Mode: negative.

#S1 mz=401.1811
51.887 16
59.014 100 C2H3O2-
96.077 22
Interpretation: Best ion formula, uncertain: C19H29O9-. This scan alone may not settle the call. (p = 0.89) The spectrum may be mixed. tR 2.4 min. Collision energy 30.

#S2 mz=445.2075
59.014 100 C2H3O2-
87.009 25 C3H3O3-
192.913 27
265.742 20
315.080 23
427.060 23
Interpretation: Best ion formula, uncertain: C21H33O10-. This scan alone may not settle the call. (p = 0.75) The spectrum may be mixed. tR 2.4 min. Collision energy 30.

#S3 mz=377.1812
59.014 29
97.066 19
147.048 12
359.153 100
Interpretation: Best ion formula, uncertain: C17H29O9-. This scan alone may not settle the call. Some main peaks are unassigned, so the spectrum may be mixed. The spectrum may be mixed. tR 2.4 min. Collision energy 30.

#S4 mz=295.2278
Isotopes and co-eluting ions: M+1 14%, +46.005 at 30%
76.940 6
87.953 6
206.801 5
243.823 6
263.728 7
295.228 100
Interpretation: Best ion formula, uncertain: C18H31O3-. This scan alone may not settle the call. tR 2.5 min. Collision energy 30.

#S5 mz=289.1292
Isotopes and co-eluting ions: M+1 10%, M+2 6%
57.035 19 C3H5O-
59.014 100 C2H3O2-
71.014 18 C3H3O2-
95.050 14 C6H7O-
97.065 17 C6H9O-
99.045 19 C5H7O2-
282.148 16
289.130 30 precursor
Interpretation: The ion is C13H21O7-. This scan alone may not settle the call. (p = 0.97). tR 2.5 min. Collision energy 30.

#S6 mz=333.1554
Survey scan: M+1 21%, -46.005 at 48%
57.035 28 C3H5O-
59.014 100 C2H3O2-
87.009 32 C3H3O3-
113.060 31 C6H9O2-
126.879 24
143.072 26 C7H11O3-
155.952 24
273.134 32 C13H21O6-
Interpretation: Best ion formula, uncertain: C15H25O8-. (p = 0.74). tR 2.5 min. Collision energy 30.

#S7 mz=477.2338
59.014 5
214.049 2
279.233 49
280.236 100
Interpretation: Best ion formula, uncertain: C22H37O11-. This scan alone may not settle the call. Some main peaks are unassigned, so the spectrum may be mixed. The spectrum may be mixed. tR 2.5 min. Collision energy 30.

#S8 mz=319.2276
59.014 100 C2H3O2-
100.114 23
128.686 29
319.229 84 precursor
Interpretation: Ion C20H31O3-, likely [M-H]- of C20H32O3; structure open. This scan alone may not settle the call. (p = 0.83) The spectrum may be mixed. tR 2.5 min. Collision energy 30.

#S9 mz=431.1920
59.014 100 C2H3O2-
87.009 26 C3H3O3-
120.645 15
Interpretation: The ion is C20H31O10-. This scan alone may not settle the call. (p = 0.93) The spectrum may be mixed. tR 2.5 min. Collision energy 30.

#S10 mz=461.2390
59.014 100 C2H3O2-
61.988 23
79.008 19
82.901 18
87.009 39 C3H3O3-
104.852 21
113.061 26 C6H9O2-
122.906 19
Interpretation: Best ion formula, uncertain: C22H37O10-. This scan alone may not settle the call. (p = 0.88) The spectrum may be mixed. tR 2.5 min. Collision energy 30.

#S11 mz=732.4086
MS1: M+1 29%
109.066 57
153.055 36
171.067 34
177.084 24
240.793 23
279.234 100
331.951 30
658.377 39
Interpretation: Unassigned. tR 2.5 min. Collision energy 30.

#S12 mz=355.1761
59.014 100 C2H3O2-
104.069 6
352.258 6
Interpretation: Best ion formula, uncertain: C18H27O7-. (p = 0.75) The spectrum may be mixed. tR 2.5 min. Collision energy 30.

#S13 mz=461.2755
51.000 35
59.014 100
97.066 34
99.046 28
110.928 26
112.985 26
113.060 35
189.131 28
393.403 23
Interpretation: Not annotated. The spectrum may be mixed. tR 2.5 min. Collision energy 30.

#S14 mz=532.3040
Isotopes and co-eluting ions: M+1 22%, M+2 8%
114.129 5 C7H16N-
140.984 4
152.996 100 C3H6O5P-
250.051 10
281.248 53 C18H33O2-
342.391 5
532.307 22 precursor
Interpretation: Best ion formula, uncertain: C26H47NO8P-. Class: Glycerophospholipids. (p = 0.68). tR 2.5 min. Collision energy 30.

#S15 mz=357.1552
59.014 100 C2H3O2-
87.009 34 C3H3O3-
94.940 19
135.170 25
143.072 26 C7H11O3-
297.243 23
Interpretation: The ion is C17H25O8-. This scan alone may not settle the call. (p = 0.95) The spectrum may be mixed. tR 2.5 min. Collision energy 30.

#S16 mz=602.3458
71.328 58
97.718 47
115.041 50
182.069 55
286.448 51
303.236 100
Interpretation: Best ion formula, uncertain: C30H53NO9P-. This scan alone may not settle the call. Some main peaks are unassigned, so the spectrum may be mixed. tR 2.5 min. Collision energy 30.

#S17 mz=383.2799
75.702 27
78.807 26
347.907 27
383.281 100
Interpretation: Best ion formula, uncertain: C22H39O5-. This scan alone may not settle the call. The spectrum may be mixed. tR 2.5 min. Collision energy 30.

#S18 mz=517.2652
59.014 100 C2H3O2-
85.549 59
156.007 48 C6H4O5-•
355.757 54
Interpretation: Best ion formula, uncertain: C25H41O11-. Another ion of the same compound would help confirm this. (p = 0.67) The spectrum may be mixed. tR 2.5 min. Collision energy 30.

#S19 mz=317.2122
57.035 21 C3H5O-
59.014 100 C2H3O2-
87.009 23 C3H3O3-
95.051 13 C6H7O-
99.045 43 C5H7O2-
113.061 22 C6H9O2-
235.974 20
317.209 47 precursor
Interpretation: Best ion formula, uncertain: C20H29O3-. (p = 0.85) The spectrum may be mixed. tR 2.5 min. Collision energy 30.

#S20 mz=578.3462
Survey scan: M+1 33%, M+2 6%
224.069 10 C7H15NO5P-
242.080 2
279.233 100 C18H31O2-
280.237 4
504.310 46 C25H47NO7P-
505.314 3
Interpretation: Likely the lipid LPC 18:2 (C26H50NO7P, [M+CH3COO]-). (p = 0.86). tR 2.5 min. Collision energy 30.

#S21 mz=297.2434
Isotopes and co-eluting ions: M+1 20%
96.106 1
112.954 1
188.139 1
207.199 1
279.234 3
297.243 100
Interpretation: Ion C18H33O3-, likely [M-H]- of C18H34O3; structure open. tR 2.6 min. Collision energy 30.

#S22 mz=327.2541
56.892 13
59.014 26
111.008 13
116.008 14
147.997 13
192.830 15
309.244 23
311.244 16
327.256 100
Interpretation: Best ion formula, uncertain: C19H35O4-. The spectrum may be mixed. tR 2.6 min. Collision energy 30.

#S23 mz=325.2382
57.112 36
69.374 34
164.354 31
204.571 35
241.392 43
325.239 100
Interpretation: The ion is C19H33O4-. This scan alone may not settle the call. The spectrum may be mixed. tR 2.6 min. Collision energy 30.

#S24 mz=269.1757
59.014 55 C2H3O2-
225.151 42 C13H21O3-
239.965 48
269.177 100 precursor
Interpretation: Ion C15H25O4-, likely [M-H]- of C15H26O4; structure open. (p = 0.74) The spectrum may be mixed. tR 2.6 min. Collision energy 30.

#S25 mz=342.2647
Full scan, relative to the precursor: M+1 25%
55.870 3
57.004 3
59.014 100 C2H3O2-
146.145 3
166.335 3
Interpretation: The ion is C19H36NO4-. (p = 0.95). tR 2.6 min. Collision energy 30.

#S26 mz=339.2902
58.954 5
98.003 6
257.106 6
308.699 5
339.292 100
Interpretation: Best ion formula, uncertain: C21H39O3-. The spectrum may be mixed. tR 2.6 min. Collision energy 30.

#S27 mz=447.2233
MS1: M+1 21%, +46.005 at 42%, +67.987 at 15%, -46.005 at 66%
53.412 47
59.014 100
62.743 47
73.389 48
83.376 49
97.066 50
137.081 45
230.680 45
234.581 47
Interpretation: The ion is C21H35O10-. Some main peaks are unassigned, so the spectrum may be mixed. tR 2.6 min. Collision energy 30.

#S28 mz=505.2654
61.988 5
152.996 5
164.939 5
218.128 5
281.249 100 C18H33O2-
282.254 8
393.732 4
Interpretation: Best ion formula, uncertain: C24H41O11-. Another ion of the same compound would help confirm this. (p = 0.85) The spectrum may be mixed. tR 2.6 min. Collision energy 30.

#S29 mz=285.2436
59.014 89 C2H3O2-
87.009 43 C3H3O3-
87.076 21
285.243 100 precursor
Interpretation: Best ion formula, uncertain: C17H33O3-. This scan alone may not settle the call. (p = 0.78) The spectrum may be mixed. tR 2.6 min. Collision energy 30.

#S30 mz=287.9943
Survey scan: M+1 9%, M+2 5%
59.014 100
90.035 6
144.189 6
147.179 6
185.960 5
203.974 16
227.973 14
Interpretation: Losses from the precursor: C2H4O2 to 227.973. Ranked ion formulas (unconfirmed): C8H8N3O5P2- (score 0.77, explains 82%); C6H11NO8PS- (score 0.10, explains 74%). Top candidate: [M-H]- of C8H9N3O5P2. Assuming C8H8N3O5P2-: fragment formulas: 227.973 C6H4N3O3P2-, 203.974 C4H4N3O3P2-, 90.035 C6H4N-, 59.014 C2H3O2-. tR 2.6 min. Collision energy 30.

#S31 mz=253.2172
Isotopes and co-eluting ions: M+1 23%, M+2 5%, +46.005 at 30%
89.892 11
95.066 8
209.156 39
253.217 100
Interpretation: Best ion formula, uncertain: C16H29O2-. tR 2.6 min. Collision energy 30.

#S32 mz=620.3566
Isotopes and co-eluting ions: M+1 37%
69.034 17 C4H5O-
104.043 18
113.025 78 C5H5O3-
145.051 100 C6H9O4-
191.798 20
267.233 80 C17H31O2-
295.814 21
421.272 20 C21H42O6P-
536.908 21
Interpretation: Best ion formula, uncertain: C30H55NO10P-. Another ion of the same compound would help confirm this. (p = 0.63). tR 2.6 min. Collision energy 30.

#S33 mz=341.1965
59.014 100 C2H3O2-
66.054 13
204.114 15
336.069 14
Interpretation: Best ion formula, uncertain: C18H29O6-. (p = 0.89) The spectrum may be mixed. tR 2.6 min. Collision energy 30.

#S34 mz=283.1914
57.035 38 C3H5O-
59.014 49 C2H3O2-
83.050 85 C5H7O-
99.045 40 C5H7O2-
110.036 32
115.963 46
117.003 33
258.907 37
283.192 100 precursor
Interpretation: Best ion formula, uncertain: C16H27O4-. (p = 0.65) The spectrum may be mixed. tR 2.6 min. Collision energy 30.

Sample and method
Source: Caenorhabditis elegans
Mass spectrometer: Thermo Orbitrap ID-X Tribrid
Study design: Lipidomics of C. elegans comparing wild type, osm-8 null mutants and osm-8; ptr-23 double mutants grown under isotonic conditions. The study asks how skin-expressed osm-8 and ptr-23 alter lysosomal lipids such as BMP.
Method: negative mode lipidomics, C18
Medium: NGM plates with OP50, 51 mM NaCl
Genotype: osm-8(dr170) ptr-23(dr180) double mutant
Time: day 1 adult
Material: whole worms (day 1 adults)
Dataset: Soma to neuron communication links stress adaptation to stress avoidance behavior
